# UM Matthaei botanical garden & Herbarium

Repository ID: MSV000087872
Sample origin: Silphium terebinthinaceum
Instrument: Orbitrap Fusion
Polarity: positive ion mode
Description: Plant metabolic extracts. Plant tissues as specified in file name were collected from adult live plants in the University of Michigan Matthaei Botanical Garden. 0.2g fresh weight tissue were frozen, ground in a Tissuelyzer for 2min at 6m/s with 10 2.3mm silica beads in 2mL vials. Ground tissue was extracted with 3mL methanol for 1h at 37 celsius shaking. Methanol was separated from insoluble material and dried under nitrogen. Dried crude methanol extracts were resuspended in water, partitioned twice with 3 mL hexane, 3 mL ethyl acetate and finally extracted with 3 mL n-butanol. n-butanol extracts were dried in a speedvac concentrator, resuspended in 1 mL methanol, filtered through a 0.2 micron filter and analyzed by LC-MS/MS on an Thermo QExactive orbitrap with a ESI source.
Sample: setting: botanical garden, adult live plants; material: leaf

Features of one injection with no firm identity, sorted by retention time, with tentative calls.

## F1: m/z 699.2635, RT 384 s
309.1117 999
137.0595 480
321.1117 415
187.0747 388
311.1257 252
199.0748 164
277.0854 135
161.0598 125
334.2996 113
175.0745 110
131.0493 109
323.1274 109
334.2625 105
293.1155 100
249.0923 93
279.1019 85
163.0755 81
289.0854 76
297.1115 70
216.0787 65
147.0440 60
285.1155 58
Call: Likely formula C36H42O14 ([M+H]+, ion C36H43O14+). (p = 0.77).
Annotated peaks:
131.0493 C9H7O+
137.0595 C8H9O2+
147.0440 C9H7O2+
161.0598 C10H9O2+
163.0755 C10H11O2+
175.0745 C11H11O2+
187.0747 C12H11O2+
199.0748 C13H11O2+
277.0854 C18H13O3+
279.1019 C18H15O3+
289.0854 C19H13O3+
297.1115 C18H17O4+
309.1117 C19H17O4+
321.1117 C20H17O4+
323.1274 C20H19O4+

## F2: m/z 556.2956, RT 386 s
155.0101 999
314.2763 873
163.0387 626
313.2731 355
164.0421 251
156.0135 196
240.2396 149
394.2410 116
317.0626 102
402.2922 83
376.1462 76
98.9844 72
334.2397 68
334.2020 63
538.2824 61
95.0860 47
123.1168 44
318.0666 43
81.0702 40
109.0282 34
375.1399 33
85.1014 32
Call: Likely the lipid LPI 16:0 (C25H49O12P, [M+H-H2O]+). The selected precursor is its M+1 isotope peak. (p = 0.76)

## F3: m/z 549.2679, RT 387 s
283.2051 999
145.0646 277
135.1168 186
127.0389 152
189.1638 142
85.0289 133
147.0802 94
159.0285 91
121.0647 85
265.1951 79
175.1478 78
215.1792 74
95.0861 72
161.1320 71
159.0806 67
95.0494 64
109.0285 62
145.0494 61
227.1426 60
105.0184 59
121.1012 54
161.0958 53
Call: Tentative composition C29H41O10+. A better scan would help confirm this. (p = 0.87).
Annotated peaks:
85.0289 C4H5O2+
95.0494 C6H7O+
95.0861 C7H11+
105.0184 C3H5O4+
109.0285 C6H5O2+
121.0647 C8H9O+
121.1012 C9H13+
127.0389 C6H7O3+
135.1168 C10H15+
145.0494 C6H9O4+
145.0646 C10H9O+
147.0802 C10H11O+
159.0285 C6H7O5+
159.0806 C11H11O+
161.0958 C11H13O+
161.1320 C12H17+
175.1478 C13H19+
189.1638 C14H21+
215.1792 C16H23+
227.1426 C16H19O+
265.1951 C20H25+
283.2051 C20H27O+
